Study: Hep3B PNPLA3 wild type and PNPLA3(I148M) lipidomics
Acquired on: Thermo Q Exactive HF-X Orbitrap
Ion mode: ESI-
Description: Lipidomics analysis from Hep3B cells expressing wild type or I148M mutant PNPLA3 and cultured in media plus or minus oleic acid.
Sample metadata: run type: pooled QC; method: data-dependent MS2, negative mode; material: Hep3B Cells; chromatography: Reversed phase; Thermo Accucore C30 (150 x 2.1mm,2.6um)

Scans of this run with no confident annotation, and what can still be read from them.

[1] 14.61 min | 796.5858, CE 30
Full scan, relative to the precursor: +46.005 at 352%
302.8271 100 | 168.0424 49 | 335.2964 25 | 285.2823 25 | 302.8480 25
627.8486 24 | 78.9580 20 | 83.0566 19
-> Tentative composition C45H83NO8P-. Another ion of the same compound would help confirm this. Much of the strong signal is not assigned to this ion.

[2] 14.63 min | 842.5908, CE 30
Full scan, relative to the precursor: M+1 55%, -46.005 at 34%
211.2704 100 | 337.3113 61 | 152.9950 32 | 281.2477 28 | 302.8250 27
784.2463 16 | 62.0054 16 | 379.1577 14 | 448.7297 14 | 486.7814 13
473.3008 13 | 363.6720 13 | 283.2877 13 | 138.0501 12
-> Tentative composition C46H85NO10P-. Much of the strong signal is not assigned to this ion.

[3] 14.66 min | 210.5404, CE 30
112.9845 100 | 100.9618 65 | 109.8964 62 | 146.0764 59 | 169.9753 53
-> Likely inorganic or metal-containing ion. The spectrum may be mixed.

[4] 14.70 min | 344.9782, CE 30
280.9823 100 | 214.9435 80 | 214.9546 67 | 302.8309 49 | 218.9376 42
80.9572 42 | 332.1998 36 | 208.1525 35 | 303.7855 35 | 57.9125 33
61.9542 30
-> Likely inorganic or metal-containing ion.

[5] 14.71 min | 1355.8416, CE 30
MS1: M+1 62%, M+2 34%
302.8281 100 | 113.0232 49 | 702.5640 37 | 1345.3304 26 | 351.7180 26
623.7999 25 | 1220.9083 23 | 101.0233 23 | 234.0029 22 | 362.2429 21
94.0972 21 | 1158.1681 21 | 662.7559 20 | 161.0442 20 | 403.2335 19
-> Tentative composition C67H123N2O25-. Much of the strong signal is not assigned to this ion.

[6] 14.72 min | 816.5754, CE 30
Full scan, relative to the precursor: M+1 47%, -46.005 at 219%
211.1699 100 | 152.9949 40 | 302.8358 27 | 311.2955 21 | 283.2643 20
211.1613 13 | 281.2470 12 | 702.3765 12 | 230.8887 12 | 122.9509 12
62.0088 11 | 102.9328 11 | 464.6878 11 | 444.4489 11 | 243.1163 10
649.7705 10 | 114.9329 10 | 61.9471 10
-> Tentative composition C44H83NO10P-. Class: Glycerophospholipids.
Fragment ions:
  152.9949 C3H6O5P-
  211.1699 C13H23O2-
  283.2643 C18H35O2-
  311.2955 C20H39O2-

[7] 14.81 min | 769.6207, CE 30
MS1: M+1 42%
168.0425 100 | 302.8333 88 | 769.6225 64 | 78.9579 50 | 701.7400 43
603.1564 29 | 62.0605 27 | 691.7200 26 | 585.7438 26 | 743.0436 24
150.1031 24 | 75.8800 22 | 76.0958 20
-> Tentative composition C44H86N2O6P-. This scan alone may not settle the call. Much of the strong signal is not assigned to this ion.

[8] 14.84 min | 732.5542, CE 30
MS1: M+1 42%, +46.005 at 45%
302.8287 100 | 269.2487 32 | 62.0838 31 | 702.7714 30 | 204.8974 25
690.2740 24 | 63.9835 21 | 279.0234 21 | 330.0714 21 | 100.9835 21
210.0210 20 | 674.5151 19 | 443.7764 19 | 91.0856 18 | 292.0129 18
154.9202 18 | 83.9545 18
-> The ion is C40H79NO8P-. Much of the strong signal is not assigned to this ion.

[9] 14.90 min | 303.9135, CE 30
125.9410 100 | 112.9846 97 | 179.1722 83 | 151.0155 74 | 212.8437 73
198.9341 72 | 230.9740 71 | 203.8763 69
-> Likely inorganic or metal-containing ion.

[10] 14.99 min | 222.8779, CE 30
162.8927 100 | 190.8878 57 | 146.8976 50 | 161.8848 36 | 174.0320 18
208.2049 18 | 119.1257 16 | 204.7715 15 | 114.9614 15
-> Likely inorganic or metal-containing ion.

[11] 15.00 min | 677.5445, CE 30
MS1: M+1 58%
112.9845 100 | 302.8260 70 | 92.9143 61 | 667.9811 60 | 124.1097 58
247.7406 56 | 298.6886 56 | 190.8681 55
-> Likely inorganic or metal-containing ion.

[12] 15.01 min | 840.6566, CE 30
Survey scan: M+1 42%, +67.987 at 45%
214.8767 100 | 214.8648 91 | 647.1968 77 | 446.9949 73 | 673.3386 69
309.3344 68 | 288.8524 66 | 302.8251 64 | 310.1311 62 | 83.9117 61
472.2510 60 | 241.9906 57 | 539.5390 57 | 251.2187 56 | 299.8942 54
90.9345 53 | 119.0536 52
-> Tentative composition C48H90NO10-. Much of the strong signal is not assigned to this ion.

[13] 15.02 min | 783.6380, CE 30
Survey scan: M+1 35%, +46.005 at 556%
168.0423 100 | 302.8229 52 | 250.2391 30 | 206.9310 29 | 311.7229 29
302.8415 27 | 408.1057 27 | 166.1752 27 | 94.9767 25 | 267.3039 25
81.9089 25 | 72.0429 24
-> Tentative composition C45H88N2O6P-. Another ion of the same compound would help confirm this.

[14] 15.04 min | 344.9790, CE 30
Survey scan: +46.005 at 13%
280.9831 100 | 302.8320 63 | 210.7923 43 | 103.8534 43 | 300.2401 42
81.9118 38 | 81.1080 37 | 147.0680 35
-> Likely inorganic or metal-containing ion.

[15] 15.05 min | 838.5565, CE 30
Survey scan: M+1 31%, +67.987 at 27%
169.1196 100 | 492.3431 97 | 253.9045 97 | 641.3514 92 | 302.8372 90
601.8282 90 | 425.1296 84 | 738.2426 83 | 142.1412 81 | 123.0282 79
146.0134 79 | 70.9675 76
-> Tentative composition C44H82NNaO10P-. Another ion of the same compound would help confirm this. Much of the strong signal is not assigned to this ion.

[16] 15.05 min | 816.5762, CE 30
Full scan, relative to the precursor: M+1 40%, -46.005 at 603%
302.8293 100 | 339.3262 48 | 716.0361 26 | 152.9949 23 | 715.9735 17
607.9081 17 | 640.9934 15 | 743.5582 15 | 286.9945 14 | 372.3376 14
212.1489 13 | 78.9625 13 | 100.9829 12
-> Tentative composition C44H83NO10P-. Much of the strong signal is not assigned to this ion.

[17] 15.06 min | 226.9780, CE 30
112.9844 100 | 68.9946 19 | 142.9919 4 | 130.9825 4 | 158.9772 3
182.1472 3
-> Likely inorganic or metal-containing ion.

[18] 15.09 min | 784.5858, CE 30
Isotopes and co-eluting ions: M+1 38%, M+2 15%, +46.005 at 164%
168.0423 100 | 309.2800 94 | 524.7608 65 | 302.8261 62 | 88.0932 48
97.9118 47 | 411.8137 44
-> Ion C44H83NO8P-, likely [M-H]- of C44H84NO8P; structure open.

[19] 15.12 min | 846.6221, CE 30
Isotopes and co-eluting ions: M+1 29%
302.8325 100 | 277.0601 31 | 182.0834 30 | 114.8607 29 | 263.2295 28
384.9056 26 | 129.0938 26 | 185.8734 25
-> Tentative composition C46H89NO10P-. Much of the strong signal is not assigned to this ion.

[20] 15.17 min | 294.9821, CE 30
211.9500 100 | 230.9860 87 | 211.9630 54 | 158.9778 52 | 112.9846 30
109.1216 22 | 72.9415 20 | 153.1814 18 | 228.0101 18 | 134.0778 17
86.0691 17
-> Likely inorganic or metal-containing ion.

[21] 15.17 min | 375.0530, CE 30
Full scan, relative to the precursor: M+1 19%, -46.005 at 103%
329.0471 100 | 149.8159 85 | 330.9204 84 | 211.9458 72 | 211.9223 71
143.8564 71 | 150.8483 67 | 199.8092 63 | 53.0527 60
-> Likely inorganic or metal-containing ion.

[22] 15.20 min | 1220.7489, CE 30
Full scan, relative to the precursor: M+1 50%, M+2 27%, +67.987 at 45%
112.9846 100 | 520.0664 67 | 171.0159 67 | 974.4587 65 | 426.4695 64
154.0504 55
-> Tentative composition C60H111NNaO22-. Another ion of the same compound would help confirm this.

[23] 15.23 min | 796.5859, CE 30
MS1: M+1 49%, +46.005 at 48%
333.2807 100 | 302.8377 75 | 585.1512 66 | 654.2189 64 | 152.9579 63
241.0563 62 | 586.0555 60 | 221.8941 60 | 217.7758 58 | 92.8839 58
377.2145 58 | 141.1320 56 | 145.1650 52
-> Tentatively the lipid PE 40:3 (C45H84NO8P, [M-H]-). Much of the strong signal is not assigned to this ion.

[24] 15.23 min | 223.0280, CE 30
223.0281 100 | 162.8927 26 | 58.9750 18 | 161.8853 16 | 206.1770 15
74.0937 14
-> Likely inorganic or metal-containing ion.

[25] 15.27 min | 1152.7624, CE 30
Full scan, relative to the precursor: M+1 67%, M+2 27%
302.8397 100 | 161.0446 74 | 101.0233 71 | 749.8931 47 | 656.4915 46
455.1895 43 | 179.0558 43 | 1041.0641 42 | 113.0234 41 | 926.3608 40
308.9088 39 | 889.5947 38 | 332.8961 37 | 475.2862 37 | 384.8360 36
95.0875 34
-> Ion C59H110NO20-, likely [M+HCOO]- of C58H109NO18; structure open.
